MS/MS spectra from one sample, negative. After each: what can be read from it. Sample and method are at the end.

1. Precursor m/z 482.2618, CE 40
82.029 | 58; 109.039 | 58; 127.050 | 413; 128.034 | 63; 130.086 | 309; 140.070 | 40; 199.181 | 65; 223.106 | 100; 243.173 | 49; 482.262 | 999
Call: Ion C22H36N5O7-, likely [M-H]- of C22H37N5O7; structure open. Confidence 0.78. Eluted at 4.6 min.
Peak assignments: 482.262 precursor; 243.173 C17H23O-; 223.106 C11H15N2O3-; 199.181 C11H23N2O-; 140.070 C7H10NO2-; 130.086 C6H12NO2-; 128.034 C5H6NO3-; 127.050 C5H7N2O2-; 109.039 C5H5N2O-; 82.029 C4H4NO-

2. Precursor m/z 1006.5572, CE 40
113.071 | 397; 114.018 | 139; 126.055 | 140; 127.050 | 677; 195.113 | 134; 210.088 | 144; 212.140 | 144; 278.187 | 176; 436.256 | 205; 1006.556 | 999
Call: Small ions: 114.018 C4H4NO3-, 113.071 C5H9N2O-. Eluted at 4.6 min.

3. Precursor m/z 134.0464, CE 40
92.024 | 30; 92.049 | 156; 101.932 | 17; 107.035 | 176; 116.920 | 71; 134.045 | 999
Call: Composition C5H4N5-; not identified further. Eluted at 4.7 min.

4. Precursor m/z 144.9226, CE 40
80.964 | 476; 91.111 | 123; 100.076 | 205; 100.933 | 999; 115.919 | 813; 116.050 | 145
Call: Reads as inorganic or metal-containing ion. Confidence 0.80. Eluted at 4.5 min.

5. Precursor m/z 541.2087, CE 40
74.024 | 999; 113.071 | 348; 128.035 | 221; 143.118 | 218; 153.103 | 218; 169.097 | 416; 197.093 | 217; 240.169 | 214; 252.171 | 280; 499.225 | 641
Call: Small ions: 153.103 C8H13N2O-, 128.035 C5H6NO3-, 113.071 C5H9N2O-, 74.024 C2H4NO2-. Eluted at 4.6 min.

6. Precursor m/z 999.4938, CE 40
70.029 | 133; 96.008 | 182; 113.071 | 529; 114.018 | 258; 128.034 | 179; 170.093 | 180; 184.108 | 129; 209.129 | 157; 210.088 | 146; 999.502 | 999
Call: Small ions: 128.034 C5H6NO3-, 114.018 C4H4NO3-, 113.071 C5H9N2O-, 96.008 C4H2NO2-, 70.029 C3H4NO-. Eluted at 4.6 min.

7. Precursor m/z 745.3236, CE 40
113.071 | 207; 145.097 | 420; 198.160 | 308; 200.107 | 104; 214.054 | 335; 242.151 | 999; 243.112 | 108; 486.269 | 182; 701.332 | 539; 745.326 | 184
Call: Neutral losses: CO2 to 701.332. Small ions: 113.071 C5H9N2O-. Eluted at 4.6 min.

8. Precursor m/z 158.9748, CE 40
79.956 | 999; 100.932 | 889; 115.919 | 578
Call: Reads as inorganic or metal-containing ion. Confidence 0.80. The spectrum may be mixed. Eluted at 4.6 min.

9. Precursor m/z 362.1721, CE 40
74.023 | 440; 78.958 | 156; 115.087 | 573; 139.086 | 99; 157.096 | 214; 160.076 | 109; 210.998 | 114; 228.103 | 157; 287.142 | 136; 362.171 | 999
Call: Small ions: 115.087 C5H11N2O-, 74.023 C2H4NO2-. Eluted at 4.5 min.

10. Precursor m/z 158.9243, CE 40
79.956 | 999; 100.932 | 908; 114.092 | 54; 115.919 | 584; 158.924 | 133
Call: Reads as inorganic or metal-containing ion. Confidence 0.80. The spectrum may be mixed. Eluted at 4.5 min.

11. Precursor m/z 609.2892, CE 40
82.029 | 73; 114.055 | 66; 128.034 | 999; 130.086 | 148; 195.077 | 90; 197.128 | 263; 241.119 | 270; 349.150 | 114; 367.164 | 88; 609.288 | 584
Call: Small ions: 128.034 C5H6NO3-, 114.055 C5H8NO2-, 82.029 C4H4NO-. Eluted at 4.6 min.

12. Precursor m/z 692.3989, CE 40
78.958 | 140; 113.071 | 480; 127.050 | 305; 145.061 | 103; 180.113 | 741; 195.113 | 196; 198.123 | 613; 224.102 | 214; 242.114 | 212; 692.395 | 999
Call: Small ions: 113.071 C5H9N2O-. Eluted at 4.7 min.

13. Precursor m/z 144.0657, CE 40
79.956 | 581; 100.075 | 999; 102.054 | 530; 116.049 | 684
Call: Tentatively 4-acetamidobutanoate, CC(=O)NCCCC(=O)O or a related isomer (C6H11NO3, [M-H]-). Confidence 0.50. The spectrum may be mixed. Eluted at 4.5 min.
Peak assignments: 102.054 C4H8NO2-; 100.075 C5H10NO-
Chance of each structure for C6H11NO3 [M-H]-: 4-acetamidobutanoate, CC(=O)NCCCC(=O)O: 0.26; 2-acetamidobutanoic acid, CCC(NC(C)=O)C(=O)O: 0.16; other: 0.58

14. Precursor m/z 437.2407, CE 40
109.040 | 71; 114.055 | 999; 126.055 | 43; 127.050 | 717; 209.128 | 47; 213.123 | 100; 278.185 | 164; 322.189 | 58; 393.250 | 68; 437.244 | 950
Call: Tentative formulas, best first: C21H33N4O6- 0.29; C19H38N2O7P- 0.13. Small ions: 114.055 C5H8NO2-. Eluted at 4.6 min.

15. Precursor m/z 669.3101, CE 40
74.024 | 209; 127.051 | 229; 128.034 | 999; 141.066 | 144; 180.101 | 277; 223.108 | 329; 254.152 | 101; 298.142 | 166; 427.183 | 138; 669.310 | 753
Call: Small ions: 128.034 C5H6NO3-, 74.024 C2H4NO2-. Eluted at 4.6 min.

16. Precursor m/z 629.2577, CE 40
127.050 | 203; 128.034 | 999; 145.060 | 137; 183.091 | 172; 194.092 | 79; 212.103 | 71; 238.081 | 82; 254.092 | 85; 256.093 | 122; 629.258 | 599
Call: Small ions: 128.034 C5H6NO3-. Eluted at 4.5 min.

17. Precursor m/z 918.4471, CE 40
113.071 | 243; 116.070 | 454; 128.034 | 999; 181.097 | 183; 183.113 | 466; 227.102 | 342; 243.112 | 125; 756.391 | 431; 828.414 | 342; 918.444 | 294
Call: Neutral losses: C6H10O5 to 756.391. Small ions: 128.034 C5H6NO3-, 116.070 C5H10NO2-. Eluted at 4.6 min.

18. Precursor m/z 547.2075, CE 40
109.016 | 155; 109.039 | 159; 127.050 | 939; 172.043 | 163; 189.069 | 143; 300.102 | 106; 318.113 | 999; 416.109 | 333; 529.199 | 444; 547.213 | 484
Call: No confident match or formula. Eluted at 4.6 min.

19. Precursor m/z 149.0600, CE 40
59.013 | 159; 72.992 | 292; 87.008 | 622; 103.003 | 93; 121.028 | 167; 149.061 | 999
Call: Neutral losses: C2H4 to 121.028. Eluted at 4.5 min.

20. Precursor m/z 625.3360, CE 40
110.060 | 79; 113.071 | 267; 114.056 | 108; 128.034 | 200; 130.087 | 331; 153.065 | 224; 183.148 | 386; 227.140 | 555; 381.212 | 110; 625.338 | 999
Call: Small ions: 128.034 C5H6NO3-, 114.056 C5H8NO2-, 113.071 C5H9N2O-. Eluted at 4.6 min.

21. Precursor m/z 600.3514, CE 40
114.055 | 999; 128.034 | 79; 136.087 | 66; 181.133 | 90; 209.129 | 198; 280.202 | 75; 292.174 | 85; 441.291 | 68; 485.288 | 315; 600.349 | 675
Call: Small ions: 128.034 C5H6NO3-, 114.055 C5H8NO2-. Eluted at 4.7 min.

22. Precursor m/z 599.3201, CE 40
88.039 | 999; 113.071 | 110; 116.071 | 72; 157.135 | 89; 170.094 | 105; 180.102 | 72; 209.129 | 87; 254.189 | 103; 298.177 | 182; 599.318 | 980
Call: Tentative formulas, best first: C29H47N2O11- 0.17. Small ions: 116.071 C5H10NO2-, 113.071 C5H9N2O-, 88.039 C3H6NO2-. Eluted at 4.5 min.

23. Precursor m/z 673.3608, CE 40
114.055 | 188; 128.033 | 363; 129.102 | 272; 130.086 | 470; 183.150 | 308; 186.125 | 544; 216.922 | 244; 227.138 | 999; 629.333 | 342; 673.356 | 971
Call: Small ions: 114.055 C5H8NO2-. Eluted at 4.6 min.

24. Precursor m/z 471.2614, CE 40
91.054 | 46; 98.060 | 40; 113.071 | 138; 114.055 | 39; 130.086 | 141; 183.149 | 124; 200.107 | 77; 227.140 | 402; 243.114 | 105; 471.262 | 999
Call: Tentative formulas, best first: C25H35N4O5- 0.13. Small ions: 114.055 C5H8NO2-, 113.071 C5H9N2O-. Eluted at 4.7 min.

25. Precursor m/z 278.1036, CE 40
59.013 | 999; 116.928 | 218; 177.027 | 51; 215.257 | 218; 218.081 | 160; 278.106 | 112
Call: Ion formula probably C14H16NO5-. Confidence 0.89. Eluted at 4.6 min.
Peak assignments: 218.081 C12H12NO3-; 59.013 C2H3O2-

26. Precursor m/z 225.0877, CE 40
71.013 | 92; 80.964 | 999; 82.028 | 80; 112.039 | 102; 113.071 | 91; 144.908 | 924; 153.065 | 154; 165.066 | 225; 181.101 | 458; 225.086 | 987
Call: Composition C10H13N2O4-; not identified further. The spectrum may be mixed. Eluted at 4.5 min.

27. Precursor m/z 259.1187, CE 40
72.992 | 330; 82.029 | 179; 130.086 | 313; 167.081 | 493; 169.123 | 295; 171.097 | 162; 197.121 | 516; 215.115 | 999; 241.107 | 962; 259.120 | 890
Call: Neutral losses: H2O to 241.107. Small ions: 72.992 C2HO3-. The spectrum may be mixed. Eluted at 4.6 min.

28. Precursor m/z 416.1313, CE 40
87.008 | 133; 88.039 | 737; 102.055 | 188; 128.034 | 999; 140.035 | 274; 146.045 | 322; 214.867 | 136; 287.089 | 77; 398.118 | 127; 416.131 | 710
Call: Ion C16H22N3O10-, likely [M-H]- of C16H23N3O10; structure open. Confidence 0.81. Eluted at 4.7 min.
Peak assignments: 416.131 precursor; 398.118 C16H20N3O9-; 146.045 C5H8NO4-; 140.035 C6H6NO3-; 128.034 C5H6NO3-; 102.055 C4H8NO2-; 88.039 C3H6NO2-; 87.008 C3H3O3-

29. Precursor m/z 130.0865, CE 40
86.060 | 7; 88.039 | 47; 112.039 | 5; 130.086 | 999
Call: Composition C6H12NO2-; not identified further. This scan alone may not settle the call. Confidence 0.97. Eluted at 4.6 min.
Peak assignments: 130.086 precursor; 88.039 C3H6NO2-; 86.060 C4H8NO-

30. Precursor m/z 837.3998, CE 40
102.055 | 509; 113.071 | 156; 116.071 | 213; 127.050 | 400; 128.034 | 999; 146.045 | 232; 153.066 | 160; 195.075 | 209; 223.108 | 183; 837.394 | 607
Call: Small ions: 128.034 C5H6NO3-, 116.071 C5H10NO2-, 102.055 C4H8NO2-. Eluted at 4.6 min.

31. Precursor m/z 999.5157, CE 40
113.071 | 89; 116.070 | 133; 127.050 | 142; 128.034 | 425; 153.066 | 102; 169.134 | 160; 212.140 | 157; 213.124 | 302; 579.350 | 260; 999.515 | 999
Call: Small ions: 169.134 C9H17N2O-, 128.034 C5H6NO3-, 116.070 C5H10NO2-, 113.071 C5H9N2O-. Eluted at 4.5 min.

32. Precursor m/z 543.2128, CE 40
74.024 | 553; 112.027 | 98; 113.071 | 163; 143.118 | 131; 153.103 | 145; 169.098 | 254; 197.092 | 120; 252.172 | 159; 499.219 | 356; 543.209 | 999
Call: Tentative formulas, best first: C19H35N4O14- 0.09; C23H35N4O9S- 0.08. Neutral losses: CO2 to 499.219. Small ions: 113.071 C5H9N2O-, 74.024 C2H4NO2-. Eluted at 4.6 min.

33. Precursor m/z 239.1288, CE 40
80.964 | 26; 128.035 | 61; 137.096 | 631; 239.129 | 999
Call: Tentative formulas, best first: C13H19O4- 0.78. The first would be C13H20O4 as [M-H]-. Eluted at 4.7 min.

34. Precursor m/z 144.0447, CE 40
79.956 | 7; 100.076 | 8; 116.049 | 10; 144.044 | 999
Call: Ion formula probably C9H6NO-. This scan alone may not settle the call. Eluted at 4.5 min.
